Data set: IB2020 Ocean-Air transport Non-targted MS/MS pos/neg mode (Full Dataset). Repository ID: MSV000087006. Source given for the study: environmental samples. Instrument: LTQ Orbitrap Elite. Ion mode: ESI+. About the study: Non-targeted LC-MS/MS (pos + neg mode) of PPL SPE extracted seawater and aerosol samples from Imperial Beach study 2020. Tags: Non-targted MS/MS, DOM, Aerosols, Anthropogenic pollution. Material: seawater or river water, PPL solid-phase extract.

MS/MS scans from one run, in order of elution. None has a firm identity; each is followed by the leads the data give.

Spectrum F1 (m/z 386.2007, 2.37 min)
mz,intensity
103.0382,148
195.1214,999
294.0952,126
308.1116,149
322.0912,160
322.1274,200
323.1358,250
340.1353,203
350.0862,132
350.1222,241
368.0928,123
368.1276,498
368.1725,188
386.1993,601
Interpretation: By mass alone: 103.0382 C4H7O3+.

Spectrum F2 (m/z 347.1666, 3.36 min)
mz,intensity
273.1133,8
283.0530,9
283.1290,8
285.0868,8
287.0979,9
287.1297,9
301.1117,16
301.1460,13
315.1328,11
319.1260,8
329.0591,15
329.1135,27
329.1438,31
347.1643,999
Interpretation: Best ion formula, uncertain: C14H28NaO8+. This ion alone may not settle the call.

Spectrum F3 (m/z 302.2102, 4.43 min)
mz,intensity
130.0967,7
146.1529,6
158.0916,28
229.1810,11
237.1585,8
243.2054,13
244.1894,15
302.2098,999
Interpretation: No confident match or formula.

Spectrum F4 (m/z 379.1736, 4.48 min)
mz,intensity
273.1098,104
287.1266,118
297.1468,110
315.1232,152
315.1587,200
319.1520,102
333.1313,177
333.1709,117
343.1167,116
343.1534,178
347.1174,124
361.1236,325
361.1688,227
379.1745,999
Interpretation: The ion is C20H27O7+. A better scan would help confirm this.

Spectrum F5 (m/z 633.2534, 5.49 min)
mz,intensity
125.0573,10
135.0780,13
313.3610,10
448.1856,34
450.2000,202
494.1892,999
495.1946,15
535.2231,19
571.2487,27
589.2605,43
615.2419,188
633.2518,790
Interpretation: Formula candidates: C33H37N4O9+, score 0.22. Mass differences fit H2O to 615.2419.

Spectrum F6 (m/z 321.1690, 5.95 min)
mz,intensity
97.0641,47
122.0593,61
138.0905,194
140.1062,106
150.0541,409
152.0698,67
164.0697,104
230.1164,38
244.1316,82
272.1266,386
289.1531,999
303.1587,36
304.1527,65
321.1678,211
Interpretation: Probably not a sample metabolite as such: calcium adduct ion, CaC12H29N2O5+.

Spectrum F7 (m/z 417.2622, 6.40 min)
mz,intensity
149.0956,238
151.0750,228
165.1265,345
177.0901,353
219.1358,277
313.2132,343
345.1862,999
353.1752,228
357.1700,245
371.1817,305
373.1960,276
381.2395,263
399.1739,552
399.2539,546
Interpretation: The ion is C25H37O5+.
Possible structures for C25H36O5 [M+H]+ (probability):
- manoalide, CC(=CCCC1=CCC(C2=CC(=O)OC2O)OC1O)CCC1=C(C)CCCC1(C)C (22%)
- CC(=CCCC(C)(O)CCCc1ccoc1)CCCC(C)C=C1OC(=O)C(C)=C1O (3%)
- none of these (75%)
Annotated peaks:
- 149.0956 C10H13O+
- 151.0750 C9H11O2+
- 165.1265 C11H17O+
- 177.0901 C11H13O2+
- 219.1358 C14H19O2+
- 313.2132 C21H29O2+
- 381.2395 C25H33O3+

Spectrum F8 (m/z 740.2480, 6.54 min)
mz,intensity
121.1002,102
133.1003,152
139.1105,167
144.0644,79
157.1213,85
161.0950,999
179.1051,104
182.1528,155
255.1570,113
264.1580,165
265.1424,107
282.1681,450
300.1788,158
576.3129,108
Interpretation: By mass alone: 157.1213 C9H17O2+, 144.0644 C6H10NO3+, 139.1105 C9H15O+, 133.1003 C10H13+, 121.1002 C9H13+.

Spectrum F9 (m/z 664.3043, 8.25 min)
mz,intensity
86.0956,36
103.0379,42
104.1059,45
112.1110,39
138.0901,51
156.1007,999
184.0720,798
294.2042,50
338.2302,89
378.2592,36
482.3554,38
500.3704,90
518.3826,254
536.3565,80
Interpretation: By mass alone: 156.1007 C8H14NO2+, 138.0901 C8H12NO+.

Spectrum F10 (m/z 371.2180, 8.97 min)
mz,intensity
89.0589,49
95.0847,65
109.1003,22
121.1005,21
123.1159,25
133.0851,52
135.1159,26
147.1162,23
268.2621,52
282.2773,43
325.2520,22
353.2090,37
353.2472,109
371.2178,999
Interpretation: Best ion formula, uncertain: C21H32NaO4+. This ion alone may not settle the call.
Annotated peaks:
- 95.0847 C7H11+
- 109.1003 C8H13+
- 121.1005 C9H13+
- 123.1159 C9H15+
- 135.1159 C10H15+
- 147.1162 C11H15+
- 371.2178 precursor

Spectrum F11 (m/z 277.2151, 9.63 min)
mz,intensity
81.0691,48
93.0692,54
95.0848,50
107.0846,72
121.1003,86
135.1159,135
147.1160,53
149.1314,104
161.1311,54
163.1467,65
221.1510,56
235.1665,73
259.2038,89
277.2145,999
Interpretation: The ion is C18H29O2+. A better scan would help confirm this.
Annotated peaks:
- 81.0691 C6H9+
- 93.0692 C7H9+
- 95.0848 C7H11+
- 107.0846 C8H11+
- 121.1003 C9H13+
- 135.1159 C10H15+
- 147.1160 C11H15+
- 149.1314 C11H17+
- 161.1311 C12H17+
- 163.1467 C12H19+
- 259.2038 C18H27O+
- 277.2145 precursor

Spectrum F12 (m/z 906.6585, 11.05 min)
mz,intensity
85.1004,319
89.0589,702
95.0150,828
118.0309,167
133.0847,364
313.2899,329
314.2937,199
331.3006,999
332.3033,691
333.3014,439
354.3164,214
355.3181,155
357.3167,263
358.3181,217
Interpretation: By mass alone: 133.0847 C6H13O3+, 89.0589 C4H9O2+, 85.1004 C6H13+. Often a marker: 133.0847 (polyethylene glycol unit), 89.0589 (polyethylene glycol unit); isomers are possible.

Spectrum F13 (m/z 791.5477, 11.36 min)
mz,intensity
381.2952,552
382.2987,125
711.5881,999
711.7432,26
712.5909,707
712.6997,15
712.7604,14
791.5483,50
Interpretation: Best ion formula, uncertain: C40H80NaO13+. This ion alone may not settle the call. Some main peaks are unassigned, so the spectrum may be mixed.
